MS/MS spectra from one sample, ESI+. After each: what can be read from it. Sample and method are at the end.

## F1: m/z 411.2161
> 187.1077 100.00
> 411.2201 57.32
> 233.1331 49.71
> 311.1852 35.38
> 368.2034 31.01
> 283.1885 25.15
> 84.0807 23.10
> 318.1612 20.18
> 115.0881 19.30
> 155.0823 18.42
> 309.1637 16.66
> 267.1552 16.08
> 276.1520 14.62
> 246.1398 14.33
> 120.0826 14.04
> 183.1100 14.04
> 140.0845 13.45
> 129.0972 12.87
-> By mass alone: 84.0807 C5H10N+. RT = 0.7 min

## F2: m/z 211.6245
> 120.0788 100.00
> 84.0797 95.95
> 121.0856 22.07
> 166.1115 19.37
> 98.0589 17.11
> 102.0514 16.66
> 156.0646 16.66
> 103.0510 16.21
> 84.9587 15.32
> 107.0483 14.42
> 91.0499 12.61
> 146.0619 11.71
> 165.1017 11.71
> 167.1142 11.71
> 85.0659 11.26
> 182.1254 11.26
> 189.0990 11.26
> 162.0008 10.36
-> Unassigned. RT = 0.6 min

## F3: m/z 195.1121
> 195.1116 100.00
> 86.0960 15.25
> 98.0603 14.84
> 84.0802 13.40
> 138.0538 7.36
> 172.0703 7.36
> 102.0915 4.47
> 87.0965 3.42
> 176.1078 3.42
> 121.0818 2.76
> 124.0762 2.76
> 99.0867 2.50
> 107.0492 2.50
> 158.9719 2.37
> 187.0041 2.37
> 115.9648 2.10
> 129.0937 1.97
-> Best ion formula, uncertain: C10H15N2O2+. RT = 0.9 min.
Peaks:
m/z 84.0802 C5H10N+ loss of C5H5NO2
m/z 86.0960 C5H12N+ loss of C5H3NO2
m/z 98.0603 C5H8NO+ loss of C5H7NO
m/z 102.0915 C5H12NO+ loss of C5H3NO
m/z 107.0492 C7H7O+ loss of C3H8N2O
m/z 124.0762 C7H10NO+ loss of C3H5NO
m/z 138.0538 C7H8NO2+ loss of C3H7N
m/z 195.1116 precursor

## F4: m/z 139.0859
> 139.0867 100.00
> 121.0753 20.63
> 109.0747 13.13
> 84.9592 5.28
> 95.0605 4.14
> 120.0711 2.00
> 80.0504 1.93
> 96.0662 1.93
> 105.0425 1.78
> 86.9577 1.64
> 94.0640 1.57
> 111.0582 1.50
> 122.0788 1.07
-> Best ion formula, uncertain: C7H11N2O+. RT = 0.8 min.
Peaks:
m/z 80.0504 C5H6N+ loss of C2H5NO
m/z 94.0640 C6H8N+ loss of CH3NO
m/z 95.0605 C5H7N2+ loss of C2H4O
m/z 109.0747 C6H9N2+ loss of CH2O
m/z 121.0753 C7H9N2+ loss of H2O
m/z 139.0867 precursor

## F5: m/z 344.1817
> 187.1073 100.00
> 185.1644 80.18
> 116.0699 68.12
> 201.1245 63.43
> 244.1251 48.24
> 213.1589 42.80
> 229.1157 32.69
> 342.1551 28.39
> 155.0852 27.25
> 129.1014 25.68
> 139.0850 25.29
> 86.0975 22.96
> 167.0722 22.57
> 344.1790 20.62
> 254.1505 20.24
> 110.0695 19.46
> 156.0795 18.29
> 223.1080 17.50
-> Best ion formula, uncertain: C15H26N3O6+. RT = 0.6 min.
Peaks:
m/z 116.0699 C5H10NO2+
m/z 129.1014 C6H13N2O+
m/z 139.0850 C7H11N2O+
m/z 155.0852 C12H11+ loss of C3H15N3O6
m/z 156.0795 C11H10N+ loss of C4H16N2O6
m/z 167.0722 C12H9N+•
m/z 185.1644 C10H21N2O+ loss of C5H5NO5
m/z 187.1073 C8H15N2O3+ loss of C7H11NO3
m/z 201.1245 C12H15N3+•
m/z 213.1589 C11H21N2O2+ loss of C4H5NO4
m/z 223.1080 C11H15N2O3+ loss of C4H11NO3
m/z 344.1790 precursor

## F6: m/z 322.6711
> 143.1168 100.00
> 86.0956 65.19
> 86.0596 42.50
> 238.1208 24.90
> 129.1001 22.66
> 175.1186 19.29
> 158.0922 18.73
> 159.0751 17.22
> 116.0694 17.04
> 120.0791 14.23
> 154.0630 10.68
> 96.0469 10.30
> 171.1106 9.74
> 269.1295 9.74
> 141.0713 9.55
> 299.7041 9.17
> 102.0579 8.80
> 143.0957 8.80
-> By mass alone: 116.0694 C5H10NO2+, 86.0956 C5H12N+, 86.0596 C4H8NO+. RT = 0.6 min

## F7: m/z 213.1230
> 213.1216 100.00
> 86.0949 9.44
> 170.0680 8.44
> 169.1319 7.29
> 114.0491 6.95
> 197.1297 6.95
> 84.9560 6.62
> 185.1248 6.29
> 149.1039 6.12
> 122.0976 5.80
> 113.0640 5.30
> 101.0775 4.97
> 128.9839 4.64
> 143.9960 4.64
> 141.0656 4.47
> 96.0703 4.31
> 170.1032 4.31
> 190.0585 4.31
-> The ion is C10H17N2O3+. A better scan would help confirm this. RT = 0.8 min

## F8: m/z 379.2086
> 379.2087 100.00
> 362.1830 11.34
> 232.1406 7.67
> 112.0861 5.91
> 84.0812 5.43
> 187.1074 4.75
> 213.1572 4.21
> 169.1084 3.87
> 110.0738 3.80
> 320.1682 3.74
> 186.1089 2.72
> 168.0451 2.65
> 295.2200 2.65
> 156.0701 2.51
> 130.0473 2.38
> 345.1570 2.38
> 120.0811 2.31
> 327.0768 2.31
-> Ion C17H27N6O4+, likely [M+H]+ of C17H26N6O4; structure open. A better scan would help confirm this. RT = 0.6 min.
Structure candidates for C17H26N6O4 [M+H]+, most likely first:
Gly-Arg-Phe, NCC(=O)NC(CCCN=C(N)N)C(=O)NC(Cc1ccccc1)C(=O)O, p=14%
Arg-Gly-Phe, NC(N)=NCCCC(N)C(=O)NCC(=O)NC(Cc1ccccc1)C(=O)O, p=13%
Phe-Gly-Arg, NC(N)=NCCCC(NC(=O)CNC(=O)C(N)Cc1ccccc1)C(=O)O, p=7%
Phe-Arg-Gly, NC(N)=NCCCC(NC(=O)C(N)Cc1ccccc1)C(=O)NCC(=O)O, p=7%
Gly-Phe-Arg, NCC(=O)NC(Cc1ccccc1)C(=O)NC(CCCN=C(N)N)C(=O)O, p=5%
not listed, p=54%
Peaks:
m/z 84.0812 C5H10N+
m/z 112.0861 C5H10N3+
m/z 168.0451 C11H6NO+
m/z 169.1084 C7H13N4O+
m/z 187.1074 C8H15N2O3+ loss of C9H12N4O
m/z 232.1406 C8H18N5O3+ loss of C9H9NO
m/z 362.1830 C17H24N5O4+ loss of NH3
m/z 379.2087 precursor

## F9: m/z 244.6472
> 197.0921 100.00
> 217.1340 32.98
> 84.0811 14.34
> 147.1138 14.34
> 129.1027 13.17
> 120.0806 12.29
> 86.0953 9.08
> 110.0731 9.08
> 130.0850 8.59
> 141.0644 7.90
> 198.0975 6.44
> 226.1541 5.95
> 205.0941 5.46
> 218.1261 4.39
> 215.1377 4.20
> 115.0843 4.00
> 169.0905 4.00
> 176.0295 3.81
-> Not annotated. RT = 0.9 min

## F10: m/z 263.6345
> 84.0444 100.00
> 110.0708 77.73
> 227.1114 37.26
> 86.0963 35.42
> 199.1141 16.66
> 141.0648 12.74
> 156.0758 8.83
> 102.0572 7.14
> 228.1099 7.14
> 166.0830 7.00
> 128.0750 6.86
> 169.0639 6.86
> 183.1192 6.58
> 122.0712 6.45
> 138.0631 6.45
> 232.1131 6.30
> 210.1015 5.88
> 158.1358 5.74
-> Not annotated. RT = 0.7 min

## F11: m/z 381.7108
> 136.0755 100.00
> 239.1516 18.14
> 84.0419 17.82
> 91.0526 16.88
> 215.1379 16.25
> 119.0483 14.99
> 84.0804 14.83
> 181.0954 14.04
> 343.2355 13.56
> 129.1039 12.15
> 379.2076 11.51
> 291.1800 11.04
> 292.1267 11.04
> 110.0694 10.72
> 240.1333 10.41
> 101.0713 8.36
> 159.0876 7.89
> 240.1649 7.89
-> By mass alone: 101.0713 C4H9N2O+, 84.0804 C5H10N+. RT = 0.7 min

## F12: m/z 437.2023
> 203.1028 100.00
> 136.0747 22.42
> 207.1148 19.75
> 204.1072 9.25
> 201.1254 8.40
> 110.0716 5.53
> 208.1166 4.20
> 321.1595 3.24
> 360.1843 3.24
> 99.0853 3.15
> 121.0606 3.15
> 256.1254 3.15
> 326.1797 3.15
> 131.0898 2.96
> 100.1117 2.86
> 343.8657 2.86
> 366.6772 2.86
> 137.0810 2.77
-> Ion C20H29N4O7+, likely [M+H]+ of C20H28N4O7; structure open. RT = 0.6 min.
Structure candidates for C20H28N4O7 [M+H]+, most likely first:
CC(N)C(=O)NC(Cc1ccc(O)cc1)C(=O)N1CCCC1C(=O)NC(CO)C(=O)O (in silico), p=21%
not listed, p=79%
Peaks:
m/z 110.0716 C5H8N3+
m/z 136.0747 C8H10NO+
m/z 203.1028 C8H15N2O4+
m/z 207.1148 C16H15+

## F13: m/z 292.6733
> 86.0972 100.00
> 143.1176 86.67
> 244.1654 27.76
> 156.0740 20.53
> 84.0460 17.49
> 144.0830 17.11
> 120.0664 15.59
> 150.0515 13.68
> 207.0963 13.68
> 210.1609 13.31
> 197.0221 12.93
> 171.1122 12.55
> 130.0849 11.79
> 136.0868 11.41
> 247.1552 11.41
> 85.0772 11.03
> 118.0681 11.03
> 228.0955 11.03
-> By mass alone: 86.0972 C5H12N+. RT = 0.7 min

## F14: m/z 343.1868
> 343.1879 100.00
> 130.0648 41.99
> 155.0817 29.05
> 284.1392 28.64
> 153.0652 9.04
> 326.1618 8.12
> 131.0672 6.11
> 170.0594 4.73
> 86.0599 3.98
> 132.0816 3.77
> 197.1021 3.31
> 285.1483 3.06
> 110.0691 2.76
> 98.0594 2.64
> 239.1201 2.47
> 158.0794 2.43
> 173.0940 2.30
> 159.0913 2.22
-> Tentatively NC(N)=NCCCC1NC(=O)C(Cc2c[nH]c3ccccc23)NC1=O or a related isomer (C17H22N6O2, [M+H]+). Class: Indoles and derivatives. RT = 0.9 min.
Structure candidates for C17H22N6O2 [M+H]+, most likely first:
NC(N)=NCCCC1NC(=O)C(Cc2c[nH]c3ccccc23)NC1=O, p=52%
not listed, p=48%
Peaks:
m/z 86.0599 C4H8NO+
m/z 98.0594 C5H8NO+
m/z 130.0648 C9H8N+
m/z 132.0816 C9H10N+
m/z 153.0652 C7H9N2O2+ loss of C10H14N4
m/z 155.0817 C7H11N2O2+ loss of C10H12N4
m/z 159.0913 C10H11N2+ loss of C7H12N4O2
m/z 170.0594 C11H8NO+ loss of C6H15N5O
m/z 197.1021 C8H13N4O2+ loss of C9H10N2
m/z 284.1392 C16H18N3O2+ loss of CH5N3
m/z 326.1618 C17H20N5O2+ loss of NH3
m/z 343.1879 precursor

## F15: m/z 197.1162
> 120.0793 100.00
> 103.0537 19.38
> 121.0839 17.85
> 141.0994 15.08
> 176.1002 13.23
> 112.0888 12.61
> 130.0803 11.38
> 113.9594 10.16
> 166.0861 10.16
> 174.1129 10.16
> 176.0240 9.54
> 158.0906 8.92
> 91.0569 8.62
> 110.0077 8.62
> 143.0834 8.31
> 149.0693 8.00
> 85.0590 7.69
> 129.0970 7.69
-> No annotation. RT = 0.6 min

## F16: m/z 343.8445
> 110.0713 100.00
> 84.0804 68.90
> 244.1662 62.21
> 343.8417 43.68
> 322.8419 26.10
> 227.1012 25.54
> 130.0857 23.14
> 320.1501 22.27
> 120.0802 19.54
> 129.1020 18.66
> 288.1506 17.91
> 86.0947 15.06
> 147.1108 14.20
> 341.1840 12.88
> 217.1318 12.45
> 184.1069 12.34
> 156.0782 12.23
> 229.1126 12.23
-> By mass alone: 84.0804 C5H10N+. RT = 0.7 min

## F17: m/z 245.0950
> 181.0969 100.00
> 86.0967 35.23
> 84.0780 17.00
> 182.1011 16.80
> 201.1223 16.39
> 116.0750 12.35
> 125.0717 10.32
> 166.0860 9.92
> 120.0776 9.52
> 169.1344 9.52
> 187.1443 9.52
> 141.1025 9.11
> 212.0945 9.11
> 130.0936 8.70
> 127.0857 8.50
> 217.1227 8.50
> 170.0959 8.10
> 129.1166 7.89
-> Ion C10H17N2O3S+, likely [M+H]+ of C10H16N2O3S; structure open. A better scan would help confirm this. RT = 0.6 min.
Structure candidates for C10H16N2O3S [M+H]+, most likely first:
Cyclo(L-Pro-OMet), C[S+]([O-])CCC1NC(=O)C2CCCN2C1=O, p=14%
not listed, p=86%
Peaks:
m/z 86.0967 C5H12N+ loss of C5H5NO3S
m/z 125.0717 C6H9N2O+ loss of C4H8O2S
m/z 127.0857 C6H11N2O+ loss of C4H6O2S
m/z 141.1025 C7H13N2O+ loss of C3H4O2S
m/z 166.0860 C9H12NO2+ loss of CH5NOS
m/z 181.0969 C9H13N2O2+ loss of CH4OS
m/z 201.1223 C9H17N2O3+ loss of CS

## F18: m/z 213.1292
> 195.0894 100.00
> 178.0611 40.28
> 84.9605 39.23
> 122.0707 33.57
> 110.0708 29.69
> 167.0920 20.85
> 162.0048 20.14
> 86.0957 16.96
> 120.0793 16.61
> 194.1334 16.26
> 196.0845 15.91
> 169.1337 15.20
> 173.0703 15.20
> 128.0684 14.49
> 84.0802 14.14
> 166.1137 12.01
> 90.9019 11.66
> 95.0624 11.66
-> Not annotated. RT = 0.7 min

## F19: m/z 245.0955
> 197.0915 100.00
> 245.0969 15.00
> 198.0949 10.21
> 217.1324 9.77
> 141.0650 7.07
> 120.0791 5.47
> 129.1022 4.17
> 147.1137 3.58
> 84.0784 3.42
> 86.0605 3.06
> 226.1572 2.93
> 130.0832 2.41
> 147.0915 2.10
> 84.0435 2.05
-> Tentatively CSCCC1NC(=O)C2CC(O)CN2C1=O or a related isomer (C10H16N2O3S, [M+H]+). Class: Carboxylic acids and derivatives. RT = 0.9 min.
Structure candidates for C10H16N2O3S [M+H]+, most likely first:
CSCCC1NC(=O)C2CC(O)CN2C1=O, p=61%
not listed, p=39%
Peaks:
m/z 129.1022 C6H13N2O+ loss of C4H4O2S
m/z 141.0650 C6H9N2O2+ loss of C4H8OS
m/z 197.0915 C9H13N2O3+ loss of CH4S
m/z 245.0969 precursor

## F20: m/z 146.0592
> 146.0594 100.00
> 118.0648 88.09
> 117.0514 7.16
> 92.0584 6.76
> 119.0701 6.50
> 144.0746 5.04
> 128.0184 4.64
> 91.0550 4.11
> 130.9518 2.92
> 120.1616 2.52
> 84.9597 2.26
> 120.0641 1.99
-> The ion is C9H8NO+. A better scan would help confirm this. RT = 0.9 min.
Peaks:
m/z 91.0550 C7H7+ loss of C2HNO
m/z 118.0648 C8H8N+ loss of CO
m/z 146.0594 precursor

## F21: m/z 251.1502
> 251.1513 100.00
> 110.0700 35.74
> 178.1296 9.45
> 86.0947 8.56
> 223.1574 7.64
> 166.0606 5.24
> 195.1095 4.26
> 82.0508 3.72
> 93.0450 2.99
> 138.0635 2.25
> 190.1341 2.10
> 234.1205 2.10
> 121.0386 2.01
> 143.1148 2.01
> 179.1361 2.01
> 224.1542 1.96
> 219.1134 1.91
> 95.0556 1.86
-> Ion C12H19N4O2+, likely [M+H]+ of C12H18N4O2; structure open. Class: Carboxylic acids and derivatives. RT = 0.6 min.
Structure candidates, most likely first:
Cyclo(histidyl-leucyl), CC(C)CC1NC(=O)C(Cc2cnc[nH]2)NC1=O as [M+H]+, p=6%
Histidinyl-Isoleucine, CCC(C)C(NC(=O)C(N)Cc1c[nH]cn1)C(=O)O as [M+H-H2O]+, p=5%
not listed, p=89%
Peaks:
m/z 93.0450 C5H5N2+ loss of C7H14N2O2
m/z 110.0700 C5H8N3+ loss of C7H11NO2
m/z 121.0386 C6H5N2O+ loss of C6H14N2O
m/z 166.0606 C7H8N3O2+ loss of C5H11N
m/z 190.1341 C11H16N3+ loss of CH3NO2
m/z 251.1513 precursor

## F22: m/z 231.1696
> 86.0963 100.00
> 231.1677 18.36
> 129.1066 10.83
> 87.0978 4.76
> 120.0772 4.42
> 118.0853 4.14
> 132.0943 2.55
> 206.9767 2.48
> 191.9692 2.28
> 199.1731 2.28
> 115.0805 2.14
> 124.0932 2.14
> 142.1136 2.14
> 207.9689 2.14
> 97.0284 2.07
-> [M+H]+ of C11H22N2O3; probably ValylIsoleucine, CCC(C)C(NC(=O)C(N)C(C)C)C(=O)O or a near isomer. Class: Carboxylic acids and derivatives. A better scan would help confirm this. RT = 0.7 min.
Peaks:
m/z 86.0963 C5H12N+ loss of C6H11NO3
m/z 118.0853 C5H12NO2+ loss of C6H11NO
m/z 231.1677 precursor

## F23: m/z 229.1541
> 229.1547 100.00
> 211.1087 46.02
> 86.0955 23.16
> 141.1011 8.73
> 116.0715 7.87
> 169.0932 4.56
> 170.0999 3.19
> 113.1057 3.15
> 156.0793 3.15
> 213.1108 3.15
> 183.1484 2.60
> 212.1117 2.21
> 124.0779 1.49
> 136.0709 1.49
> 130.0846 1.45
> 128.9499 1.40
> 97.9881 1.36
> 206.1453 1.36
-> The ion is C11H21N2O3+. A better scan would help confirm this. RT = 0.7 min

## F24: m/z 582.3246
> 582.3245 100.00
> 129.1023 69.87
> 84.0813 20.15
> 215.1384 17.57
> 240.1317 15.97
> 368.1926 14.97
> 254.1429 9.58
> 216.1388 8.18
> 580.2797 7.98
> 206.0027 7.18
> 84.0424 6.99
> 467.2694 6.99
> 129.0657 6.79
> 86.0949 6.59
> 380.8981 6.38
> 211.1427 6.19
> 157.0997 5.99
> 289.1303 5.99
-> Ion C26H44N7O8+, likely [M+H]+ of C26H43N7O8; structure open. A better scan would help confirm this. RT = 0.8 min.
Structure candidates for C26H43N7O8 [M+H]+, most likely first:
CC(C)C(NC(=O)C1CCCN1C(=O)C(CCCCN)NC(=O)C(CCC(N)=O)NC(=O)C1CCC(=O)N1)C(=O)O (in silico), p=15%
not listed, p=85%
Peaks:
m/z 84.0813 C5H10N+
m/z 129.0657 C5H9N2O2+
m/z 129.1023 C6H13N2O+
m/z 157.0997 C12H13+
m/z 206.0027 C4H4N3O7+
m/z 211.1427 C11H19N2O2+
m/z 215.1384 C10H19N2O3+
m/z 368.1926 C16H26N5O5+
m/z 582.3245 precursor

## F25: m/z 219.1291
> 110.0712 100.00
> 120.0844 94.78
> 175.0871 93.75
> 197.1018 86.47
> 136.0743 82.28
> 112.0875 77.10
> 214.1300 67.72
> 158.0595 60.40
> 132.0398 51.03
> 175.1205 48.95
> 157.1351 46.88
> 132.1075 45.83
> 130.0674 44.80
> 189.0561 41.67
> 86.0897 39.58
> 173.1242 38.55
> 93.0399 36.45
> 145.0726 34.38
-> The ion at 110.0712 would be the monomer if this is a proton-bound dimer. Mass differences fit CH2O2 to 173.1242. RT = 0.6 min

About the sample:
Source given for the study: Homo sapiens
MS platform: maXis
Study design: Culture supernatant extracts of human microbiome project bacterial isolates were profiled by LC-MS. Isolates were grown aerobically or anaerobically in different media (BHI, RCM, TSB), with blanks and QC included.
Sample: setting: anaerobic; strain: Veillonella montpellierensis DNF00314; method: C18 reverse phase, positive ESI, maXis Impact HD; medium: brain heart infusion broth; material: culture supernatant; extract: SPE, 100% methanol elution
Study: HMP cultures full set
Repository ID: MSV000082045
